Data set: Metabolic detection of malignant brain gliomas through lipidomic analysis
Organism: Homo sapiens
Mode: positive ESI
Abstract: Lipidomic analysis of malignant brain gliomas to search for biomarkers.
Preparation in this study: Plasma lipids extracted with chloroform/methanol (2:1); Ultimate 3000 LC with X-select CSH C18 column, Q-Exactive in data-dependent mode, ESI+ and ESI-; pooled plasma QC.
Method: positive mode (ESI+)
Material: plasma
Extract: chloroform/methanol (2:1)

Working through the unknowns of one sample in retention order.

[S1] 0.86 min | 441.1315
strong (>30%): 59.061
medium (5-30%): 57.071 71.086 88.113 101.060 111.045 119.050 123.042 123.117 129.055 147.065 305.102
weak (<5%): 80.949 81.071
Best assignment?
Low-mass fragments fit 123.117 C9H15+, 111.045 C6H7O2+, 101.060 C5H9O2+, 88.113 C5H14N+, 71.086 C5H11+, 59.061 C2H7N2+, 57.071 C4H9+. Ranked ion formulas (unconfirmed): C23H17N6O4+ (81% of fragment height).

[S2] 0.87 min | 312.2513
strong (>30%): 59.061 312.252 [precursor]
medium (5-30%): 67.055 [C5H7+] 81.071 [C6H9+] 95.086 [C7H11+] 107.086 [C8H11+] 277.216 294.244
weak (<5%): 93.071 [C7H9+] 121.102 [C9H13+ (loss of C7H22NNaO3)] 135.117 [C10H15+ (loss of C6H20NNaO3)] 181.084 251.163 295.226 [C16H32NaO3+ (loss of NH3)]
Identity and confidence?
Ion formula probably C16H35NNaO3+. Another ion of the same compound would help confirm this.

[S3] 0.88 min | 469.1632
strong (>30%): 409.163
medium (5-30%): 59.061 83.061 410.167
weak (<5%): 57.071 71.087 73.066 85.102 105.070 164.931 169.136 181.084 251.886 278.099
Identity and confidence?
Low-mass fragments fit 83.061 C4H7N2+, 59.061 C2H7N2+.
